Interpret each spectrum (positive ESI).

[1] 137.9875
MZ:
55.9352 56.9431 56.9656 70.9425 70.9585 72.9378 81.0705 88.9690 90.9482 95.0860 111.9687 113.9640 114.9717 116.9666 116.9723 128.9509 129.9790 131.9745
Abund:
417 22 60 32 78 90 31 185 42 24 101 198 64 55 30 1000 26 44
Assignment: Reads as inorganic or metal-containing ion. It comes off at 2.6 min.

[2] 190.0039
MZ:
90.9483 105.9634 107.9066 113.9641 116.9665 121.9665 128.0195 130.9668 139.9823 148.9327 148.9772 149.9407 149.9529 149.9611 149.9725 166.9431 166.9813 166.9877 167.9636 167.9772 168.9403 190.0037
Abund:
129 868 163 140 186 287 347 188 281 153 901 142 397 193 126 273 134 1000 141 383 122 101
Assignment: Reads as inorganic or metal-containing ion. It comes off at 2.7 min.

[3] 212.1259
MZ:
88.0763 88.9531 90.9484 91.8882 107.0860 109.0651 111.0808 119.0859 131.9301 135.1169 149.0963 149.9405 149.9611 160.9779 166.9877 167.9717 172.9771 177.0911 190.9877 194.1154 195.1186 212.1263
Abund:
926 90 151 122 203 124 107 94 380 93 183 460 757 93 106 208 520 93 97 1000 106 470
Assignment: Mass differences fit H2O to 194.1154. It comes off at 2.6 min.

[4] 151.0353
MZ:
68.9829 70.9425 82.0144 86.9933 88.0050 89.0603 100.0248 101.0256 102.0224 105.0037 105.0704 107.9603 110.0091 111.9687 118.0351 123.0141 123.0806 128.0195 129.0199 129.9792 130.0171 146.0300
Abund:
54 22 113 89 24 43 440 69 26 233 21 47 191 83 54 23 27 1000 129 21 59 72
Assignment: Reads as magnesium adduct ion (MgC5H7N2O2+). It comes off at 2.6 min.

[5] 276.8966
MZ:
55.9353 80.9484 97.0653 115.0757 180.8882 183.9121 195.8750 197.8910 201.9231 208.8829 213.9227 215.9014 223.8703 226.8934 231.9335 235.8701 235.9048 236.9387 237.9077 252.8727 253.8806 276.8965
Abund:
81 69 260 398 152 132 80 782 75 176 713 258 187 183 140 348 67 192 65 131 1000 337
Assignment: Reads as inorganic or metal-containing ion. It comes off at 2.5 min.

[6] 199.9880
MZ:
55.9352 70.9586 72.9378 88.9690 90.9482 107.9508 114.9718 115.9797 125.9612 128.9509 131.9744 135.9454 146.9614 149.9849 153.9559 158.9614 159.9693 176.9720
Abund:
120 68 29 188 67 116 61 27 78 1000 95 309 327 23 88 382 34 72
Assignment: Reads as inorganic or metal-containing ion. It comes off at 2.6 min.

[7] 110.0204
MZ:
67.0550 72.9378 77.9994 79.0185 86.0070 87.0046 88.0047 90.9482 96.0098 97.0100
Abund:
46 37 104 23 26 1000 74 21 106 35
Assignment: Reads as magnesium adduct ion (MgC2H4N3O+). This scan alone may not settle the call. It comes off at 2.5 min.

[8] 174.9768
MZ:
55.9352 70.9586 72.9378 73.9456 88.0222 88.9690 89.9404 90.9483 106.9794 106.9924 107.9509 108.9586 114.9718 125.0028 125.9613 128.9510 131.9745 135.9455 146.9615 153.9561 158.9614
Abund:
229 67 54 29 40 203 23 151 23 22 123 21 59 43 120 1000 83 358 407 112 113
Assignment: Reads as inorganic or metal-containing ion. It comes off at 2.7 min.

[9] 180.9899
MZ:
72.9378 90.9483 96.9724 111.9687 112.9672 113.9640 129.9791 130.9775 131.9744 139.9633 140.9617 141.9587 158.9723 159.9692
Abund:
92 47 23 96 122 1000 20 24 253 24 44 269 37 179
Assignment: Reads as inorganic or metal-containing ion. It comes off at 2.6 min.

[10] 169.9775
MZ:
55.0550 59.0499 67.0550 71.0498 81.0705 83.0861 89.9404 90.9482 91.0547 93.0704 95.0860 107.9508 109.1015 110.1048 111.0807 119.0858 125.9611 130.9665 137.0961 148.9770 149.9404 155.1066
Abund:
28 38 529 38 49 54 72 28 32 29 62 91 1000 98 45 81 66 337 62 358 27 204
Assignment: Not annotated. It comes off at 2.5 min.

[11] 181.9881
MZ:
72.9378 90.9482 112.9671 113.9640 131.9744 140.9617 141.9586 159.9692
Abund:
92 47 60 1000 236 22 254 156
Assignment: Reads as inorganic or metal-containing ion. It comes off at 2.5 min.

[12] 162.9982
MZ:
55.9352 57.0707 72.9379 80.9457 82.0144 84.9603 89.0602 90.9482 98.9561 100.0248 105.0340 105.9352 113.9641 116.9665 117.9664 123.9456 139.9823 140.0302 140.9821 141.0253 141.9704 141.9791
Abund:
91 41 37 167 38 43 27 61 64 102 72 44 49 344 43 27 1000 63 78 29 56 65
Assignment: Reads as inorganic or metal-containing ion. It comes off at 2.6 min.

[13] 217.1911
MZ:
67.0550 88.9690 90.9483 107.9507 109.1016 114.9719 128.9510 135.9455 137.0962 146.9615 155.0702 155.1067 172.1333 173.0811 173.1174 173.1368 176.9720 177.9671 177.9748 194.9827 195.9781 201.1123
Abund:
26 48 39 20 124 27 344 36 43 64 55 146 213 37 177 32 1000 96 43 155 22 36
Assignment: Ion formula probably C11H25N2O2+. Another ion of the same compound would help confirm this. Much of the strong signal is not assigned to this ion. It comes off at 2.7 min.

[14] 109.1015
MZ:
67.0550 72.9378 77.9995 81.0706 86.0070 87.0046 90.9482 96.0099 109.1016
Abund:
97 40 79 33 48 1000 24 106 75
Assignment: Composition C8H13+; not identified further. This scan alone may not settle the call. Much of the strong signal is not assigned to this ion. It comes off at 2.6 min.

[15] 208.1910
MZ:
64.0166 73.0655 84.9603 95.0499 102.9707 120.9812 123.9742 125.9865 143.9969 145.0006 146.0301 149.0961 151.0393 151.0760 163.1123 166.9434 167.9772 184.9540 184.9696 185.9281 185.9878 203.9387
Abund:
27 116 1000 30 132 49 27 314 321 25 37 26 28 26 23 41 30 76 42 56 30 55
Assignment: Ion formula probably C10H26NO3+. This spectrum alone may not be enough to confirm it. Much of the strong signal is not assigned to this ion. It comes off at 2.8 min.

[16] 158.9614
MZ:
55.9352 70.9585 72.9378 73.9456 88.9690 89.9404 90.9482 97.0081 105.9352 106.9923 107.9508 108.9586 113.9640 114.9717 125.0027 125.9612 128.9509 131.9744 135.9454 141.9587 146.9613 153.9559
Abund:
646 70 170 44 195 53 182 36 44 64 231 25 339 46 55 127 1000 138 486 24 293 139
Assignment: Reads as inorganic or metal-containing ion. It comes off at 2.8 min.

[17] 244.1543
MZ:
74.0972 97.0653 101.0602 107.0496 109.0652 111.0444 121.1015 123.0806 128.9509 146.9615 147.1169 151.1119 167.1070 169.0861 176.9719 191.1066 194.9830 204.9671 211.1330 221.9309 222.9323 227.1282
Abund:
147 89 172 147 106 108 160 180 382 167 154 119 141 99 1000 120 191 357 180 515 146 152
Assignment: Likely formula C12H18O4 ([M+NH4]+, ion C12H22NO4+). Much of the strong signal is not assigned to this ion. It comes off at 2.6 min.

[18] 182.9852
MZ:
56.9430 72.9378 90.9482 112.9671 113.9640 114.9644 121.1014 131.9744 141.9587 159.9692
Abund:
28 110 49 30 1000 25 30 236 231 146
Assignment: Reads as inorganic or metal-containing ion. It comes off at 2.8 min.

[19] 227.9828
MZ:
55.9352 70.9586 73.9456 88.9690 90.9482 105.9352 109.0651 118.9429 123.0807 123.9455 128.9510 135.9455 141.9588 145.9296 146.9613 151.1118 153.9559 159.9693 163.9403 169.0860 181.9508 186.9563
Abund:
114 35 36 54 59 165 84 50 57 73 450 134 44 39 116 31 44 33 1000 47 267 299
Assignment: Reads as inorganic or metal-containing ion. It comes off at 2.8 min.

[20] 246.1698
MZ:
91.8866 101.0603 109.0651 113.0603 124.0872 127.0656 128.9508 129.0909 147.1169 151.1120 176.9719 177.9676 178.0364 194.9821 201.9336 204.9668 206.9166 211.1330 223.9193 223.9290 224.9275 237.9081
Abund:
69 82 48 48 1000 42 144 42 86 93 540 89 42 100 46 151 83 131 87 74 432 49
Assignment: Likely formula C12H20O4 ([M+NH4]+, ion C12H24NO4+). Much of the strong signal is not assigned to this ion. It comes off at 2.6 min.

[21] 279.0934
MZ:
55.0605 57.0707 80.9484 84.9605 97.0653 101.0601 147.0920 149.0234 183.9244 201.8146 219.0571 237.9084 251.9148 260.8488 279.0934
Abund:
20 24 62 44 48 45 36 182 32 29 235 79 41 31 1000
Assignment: Composition C18H16OP+; not identified further. This scan alone may not settle the call. It comes off at 2.8 min.

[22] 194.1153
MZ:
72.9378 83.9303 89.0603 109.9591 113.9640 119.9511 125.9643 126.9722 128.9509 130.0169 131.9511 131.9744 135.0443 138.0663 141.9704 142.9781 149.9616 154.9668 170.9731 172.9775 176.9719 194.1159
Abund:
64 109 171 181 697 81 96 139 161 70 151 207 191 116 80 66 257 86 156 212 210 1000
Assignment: Reads as inorganic or metal-containing ion. This scan alone may not settle the call. It comes off at 2.8 min.

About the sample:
Acquired on: Q Exactive
Study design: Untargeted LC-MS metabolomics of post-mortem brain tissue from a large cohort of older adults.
This injection: run type: blank
Data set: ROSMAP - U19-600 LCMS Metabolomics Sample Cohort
